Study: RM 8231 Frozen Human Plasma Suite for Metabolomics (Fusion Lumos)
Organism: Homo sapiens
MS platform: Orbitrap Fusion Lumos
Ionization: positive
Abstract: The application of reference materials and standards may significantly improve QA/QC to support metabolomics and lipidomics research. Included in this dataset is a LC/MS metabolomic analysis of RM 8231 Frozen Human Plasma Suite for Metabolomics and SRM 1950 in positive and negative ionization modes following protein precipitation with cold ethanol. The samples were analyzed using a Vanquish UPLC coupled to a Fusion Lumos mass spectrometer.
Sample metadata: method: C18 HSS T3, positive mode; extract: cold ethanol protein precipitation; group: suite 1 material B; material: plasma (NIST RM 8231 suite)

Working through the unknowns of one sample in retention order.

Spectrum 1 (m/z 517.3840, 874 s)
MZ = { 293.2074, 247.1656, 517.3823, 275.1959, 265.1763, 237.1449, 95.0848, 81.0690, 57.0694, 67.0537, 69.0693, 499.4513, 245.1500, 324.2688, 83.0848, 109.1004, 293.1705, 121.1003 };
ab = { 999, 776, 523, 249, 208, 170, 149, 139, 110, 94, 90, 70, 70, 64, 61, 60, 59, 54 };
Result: Ion formula probably C30H54NaO5+. This ion alone may not settle the call.
Peak formulas, by exact mass: m/z 57.0694 C4H9+; m/z 67.0537 C5H7+; m/z 69.0693 C5H9+; m/z 81.0690 C6H9+; m/z 83.0848 C6H11+; m/z 95.0848 C7H11+; m/z 109.1004 C8H13+; m/z 121.1003 C9H13+; m/z 237.1449 C12H22NaO3+; m/z 245.1500 C14H22NaO2+; m/z 247.1656 C14H24NaO2+; m/z 265.1763 C14H26NaO3+; m/z 275.1959 C16H28NaO2+; m/z 293.1705 C15H26NaO4+; m/z 293.2074 C16H30NaO3+; m/z 517.3823 C30H54NaO5+ precursor

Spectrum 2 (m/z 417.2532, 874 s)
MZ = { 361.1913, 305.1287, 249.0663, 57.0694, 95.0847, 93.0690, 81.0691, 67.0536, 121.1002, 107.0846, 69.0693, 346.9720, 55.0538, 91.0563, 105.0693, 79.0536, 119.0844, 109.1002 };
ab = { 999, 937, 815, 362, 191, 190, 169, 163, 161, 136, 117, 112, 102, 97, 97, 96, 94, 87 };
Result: Likely formula C25H37O3P ([M+H]+, ion C25H38O3P+). Class: Benzene and substituted derivatives.
Peak formulas, by exact mass: m/z 55.0538 C4H7+; m/z 57.0694 C4H9+; m/z 67.0536 C5H7+; m/z 69.0693 C5H9+; m/z 79.0536 C6H7+; m/z 81.0691 C6H9+; m/z 93.0690 C7H9+; m/z 95.0847 C7H11+; m/z 105.0693 C8H9+; m/z 107.0846 C8H11+; m/z 109.1002 C8H13+; m/z 119.0844 C9H11+; m/z 121.1002 C9H13+; m/z 249.0663 C13H14O3P+; m/z 305.1287 C17H22O3P+
Candidates for C25H37O3P [M+H]+, with the chance of each: CC(C)(C)c1ccc(OP(C)(=O)Oc2ccc(C(C)(C)C)cc2C(C)(C)C)cc1 (in silico) (0.08); Cc1ccc(OP(O)Oc2ccc(C(C)(C)C)cc2C(C)(C)C)c(C(C)(C)C)c1 (0.05); Cc1cc(C(C)(C)C)ccc1OP(O)Oc1ccc(C(C)(C)C)cc1C(C)(C)C (0.04); something else (0.83)

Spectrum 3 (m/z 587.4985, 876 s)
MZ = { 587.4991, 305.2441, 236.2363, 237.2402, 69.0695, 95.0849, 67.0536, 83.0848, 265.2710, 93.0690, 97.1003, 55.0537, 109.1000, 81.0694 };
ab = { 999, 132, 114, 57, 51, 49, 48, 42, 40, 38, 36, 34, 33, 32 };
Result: Fragments with one fitting formula: 109.1000 C8H13+, 97.1003 C7H13+, 95.0849 C7H11+, 93.0690 C7H9+, 83.0848 C6H11+, 81.0694 C6H9+, 69.0695 C5H9+, 67.0536 C5H7+, 55.0537 C4H7+.

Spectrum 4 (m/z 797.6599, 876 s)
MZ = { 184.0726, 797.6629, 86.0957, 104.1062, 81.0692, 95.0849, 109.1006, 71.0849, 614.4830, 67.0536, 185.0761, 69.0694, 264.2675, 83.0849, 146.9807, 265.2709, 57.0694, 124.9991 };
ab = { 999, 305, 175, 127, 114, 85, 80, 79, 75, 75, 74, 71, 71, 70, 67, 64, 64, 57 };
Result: Fragments with one fitting formula: 109.1006 C8H13+, 104.1062 C5H14NO+, 95.0849 C7H11+, 86.0957 C5H12N+, 83.0849 C6H11+, 81.0692 C6H9+, 71.0849 C5H11+, 69.0694 C5H9+, 67.0536 C5H7+, 57.0694 C4H9+.

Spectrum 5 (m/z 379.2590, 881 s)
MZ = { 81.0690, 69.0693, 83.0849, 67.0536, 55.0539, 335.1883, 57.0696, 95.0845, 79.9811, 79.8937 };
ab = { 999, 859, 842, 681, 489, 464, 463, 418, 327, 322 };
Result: Ion formula probably C21H40KO3+. This ion alone may not settle the call.
Peak formulas, by exact mass: m/z 55.0539 C4H7+; m/z 57.0696 C4H9+; m/z 67.0536 C5H7+; m/z 69.0693 C5H9+; m/z 81.0690 C6H9+; m/z 83.0849 C6H11+; m/z 95.0845 C7H11+

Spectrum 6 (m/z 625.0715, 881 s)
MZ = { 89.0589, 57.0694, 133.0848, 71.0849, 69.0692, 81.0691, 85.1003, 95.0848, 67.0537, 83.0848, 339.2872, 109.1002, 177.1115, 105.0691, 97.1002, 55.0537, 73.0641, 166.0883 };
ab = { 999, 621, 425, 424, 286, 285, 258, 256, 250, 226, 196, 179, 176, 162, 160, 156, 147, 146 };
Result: Fragments with one fitting formula: 133.0848 C6H13O3+, 109.1002 C8H13+, 105.0691 C8H9+, 97.1002 C7H13+, 95.0848 C7H11+, 89.0589 C4H9O2+, 85.1003 C6H13+, 83.0848 C6H11+, 81.0691 C6H9+, 73.0641 C4H9O+, 71.0849 C5H11+, 69.0692 C5H9+, 67.0537 C5H7+, 57.0694 C4H9+, 55.0537 C4H7+. Possible markers: 133.0848 (polyethylene glycol unit), 89.0589 (polyethylene glycol unit).

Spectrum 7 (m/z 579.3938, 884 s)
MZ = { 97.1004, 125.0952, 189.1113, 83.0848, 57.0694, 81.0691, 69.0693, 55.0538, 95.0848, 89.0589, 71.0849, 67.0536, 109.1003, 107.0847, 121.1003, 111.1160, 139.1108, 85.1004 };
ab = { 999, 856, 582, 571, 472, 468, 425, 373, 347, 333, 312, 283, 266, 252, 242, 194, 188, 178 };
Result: Fragments with one fitting formula: 139.1108 C9H15O+, 125.0952 C8H13O+, 121.1003 C9H13+, 111.1160 C8H15+, 109.1003 C8H13+, 107.0847 C8H11+, 97.1004 C7H13+, 95.0848 C7H11+, 89.0589 C4H9O2+, 85.1004 C6H13+, 83.0848 C6H11+, 81.0691 C6H9+, 71.0849 C5H11+, 69.0693 C5H9+, 67.0536 C5H7+, 57.0694 C4H9+, 55.0538 C4H7+. Possible markers: 89.0589 (polyethylene glycol unit). Tentative formulas, best first: C27H55N4O9+, score 0.08.

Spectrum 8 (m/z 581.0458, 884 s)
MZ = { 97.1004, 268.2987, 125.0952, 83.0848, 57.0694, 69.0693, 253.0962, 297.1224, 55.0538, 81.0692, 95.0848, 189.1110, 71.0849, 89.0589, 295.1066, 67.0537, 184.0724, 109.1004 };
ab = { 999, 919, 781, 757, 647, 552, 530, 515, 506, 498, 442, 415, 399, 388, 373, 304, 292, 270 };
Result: Fragments with one fitting formula: 125.0952 C8H13O+, 109.1004 C8H13+, 97.1004 C7H13+, 95.0848 C7H11+, 89.0589 C4H9O2+, 83.0848 C6H11+, 81.0692 C6H9+, 71.0849 C5H11+, 69.0693 C5H9+, 67.0537 C5H7+, 57.0694 C4H9+, 55.0538 C4H7+. Possible markers: 89.0589 (polyethylene glycol unit).
